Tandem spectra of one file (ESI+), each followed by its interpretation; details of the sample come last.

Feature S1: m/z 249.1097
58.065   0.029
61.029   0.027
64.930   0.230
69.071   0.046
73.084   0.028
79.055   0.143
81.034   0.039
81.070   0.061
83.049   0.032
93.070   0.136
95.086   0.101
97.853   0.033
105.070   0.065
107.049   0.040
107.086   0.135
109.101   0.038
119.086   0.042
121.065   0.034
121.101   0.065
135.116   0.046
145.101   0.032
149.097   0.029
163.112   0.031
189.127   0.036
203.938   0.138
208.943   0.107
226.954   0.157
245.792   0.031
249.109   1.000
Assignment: Fragments with one fitting formula: 107.086 C8H11+, 105.070 C8H9+, 95.086 C7H11+, 93.070 C7H9+, 79.055 C6H7+. Eluted at 180 s.

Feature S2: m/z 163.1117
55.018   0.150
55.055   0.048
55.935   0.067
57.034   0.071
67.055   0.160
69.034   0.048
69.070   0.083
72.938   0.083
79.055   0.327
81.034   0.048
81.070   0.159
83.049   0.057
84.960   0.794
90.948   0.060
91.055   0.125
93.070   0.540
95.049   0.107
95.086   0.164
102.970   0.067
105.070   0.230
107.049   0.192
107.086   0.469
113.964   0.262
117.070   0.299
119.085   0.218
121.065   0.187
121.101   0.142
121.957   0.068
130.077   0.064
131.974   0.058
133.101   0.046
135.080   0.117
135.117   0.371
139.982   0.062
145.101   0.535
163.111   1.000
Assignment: Fragments with one fitting formula: 145.101 C11H13+, 117.070 C9H9+, 107.086 C8H11+, 93.070 C7H9+, 79.055 C6H7+. Eluted at 180 s.

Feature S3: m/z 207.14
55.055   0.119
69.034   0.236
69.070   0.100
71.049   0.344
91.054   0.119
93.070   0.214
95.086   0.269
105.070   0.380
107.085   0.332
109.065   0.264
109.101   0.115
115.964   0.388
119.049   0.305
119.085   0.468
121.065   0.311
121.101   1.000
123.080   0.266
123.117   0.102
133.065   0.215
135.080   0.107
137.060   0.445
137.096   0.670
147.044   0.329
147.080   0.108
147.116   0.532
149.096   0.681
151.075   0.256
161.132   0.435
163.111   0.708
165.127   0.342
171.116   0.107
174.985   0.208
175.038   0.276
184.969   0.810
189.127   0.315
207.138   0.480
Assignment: Fragments with one fitting formula: 123.080 C8H11O+, 109.065 C7H9O+, 105.070 C8H9+, 95.086 C7H11+, 71.049 C4H7O+. Eluted at 181 s.

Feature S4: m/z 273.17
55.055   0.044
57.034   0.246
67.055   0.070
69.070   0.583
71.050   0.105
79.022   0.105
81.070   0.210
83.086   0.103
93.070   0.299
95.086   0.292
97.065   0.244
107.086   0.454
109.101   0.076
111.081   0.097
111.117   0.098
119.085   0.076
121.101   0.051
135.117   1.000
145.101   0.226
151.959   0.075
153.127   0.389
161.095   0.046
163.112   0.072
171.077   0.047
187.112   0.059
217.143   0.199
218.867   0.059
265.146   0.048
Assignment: Fragments with one fitting formula: 153.127 C10H17O+, 107.086 C8H11+, 95.086 C7H11+, 93.070 C7H9+, 69.070 C5H9+. Eluted at 182 s.

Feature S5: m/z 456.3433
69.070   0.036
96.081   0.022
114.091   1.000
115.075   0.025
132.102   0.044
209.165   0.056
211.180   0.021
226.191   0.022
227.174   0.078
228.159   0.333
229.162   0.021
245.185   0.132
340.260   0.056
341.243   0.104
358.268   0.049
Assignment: Fragments with one fitting formula: 114.091 C6H12NO+. Eluted at 183 s.

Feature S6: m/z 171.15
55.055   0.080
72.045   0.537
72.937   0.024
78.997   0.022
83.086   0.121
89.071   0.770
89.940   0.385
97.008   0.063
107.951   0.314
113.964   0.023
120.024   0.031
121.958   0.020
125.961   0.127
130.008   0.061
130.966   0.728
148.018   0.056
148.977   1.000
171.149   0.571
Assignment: Fragments with one fitting formula: 89.071 C3H9N2O+, 83.086 C6H11+, 72.045 C3H6NO+, 55.055 C4H7+. Eluted at 183 s.

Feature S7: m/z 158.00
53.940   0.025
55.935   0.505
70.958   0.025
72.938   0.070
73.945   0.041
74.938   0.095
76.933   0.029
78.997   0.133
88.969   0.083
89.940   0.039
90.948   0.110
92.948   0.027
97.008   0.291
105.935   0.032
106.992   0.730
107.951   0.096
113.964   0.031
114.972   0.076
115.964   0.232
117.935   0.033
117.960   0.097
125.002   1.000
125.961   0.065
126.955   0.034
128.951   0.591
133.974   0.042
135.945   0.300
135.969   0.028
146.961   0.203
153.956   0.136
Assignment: Likely inorganic or metal-containing ion. Eluted at 184 s.

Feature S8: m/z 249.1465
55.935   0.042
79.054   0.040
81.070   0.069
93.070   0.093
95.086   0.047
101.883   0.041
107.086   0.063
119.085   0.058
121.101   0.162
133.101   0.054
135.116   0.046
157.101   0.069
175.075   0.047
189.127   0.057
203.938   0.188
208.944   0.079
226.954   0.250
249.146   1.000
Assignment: Fragments with one fitting formula: 119.085 C9H11+, 107.086 C8H11+, 95.086 C7H11+, 93.070 C7H9+, 81.070 C6H9+. Eluted at 184 s.

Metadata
Species: Euphorbiaceae
Acquired on: Q-Exactive Plus
Preparation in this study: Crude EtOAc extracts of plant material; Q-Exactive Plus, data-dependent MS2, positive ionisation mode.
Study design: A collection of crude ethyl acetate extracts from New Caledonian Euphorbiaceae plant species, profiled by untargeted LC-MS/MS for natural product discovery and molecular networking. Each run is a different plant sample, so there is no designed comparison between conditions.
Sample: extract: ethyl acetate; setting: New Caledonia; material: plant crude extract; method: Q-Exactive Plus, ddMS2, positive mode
Project: New Caledonian Euphorbiaceae part1
Keywords: euphorbiaceae, new-caledonia
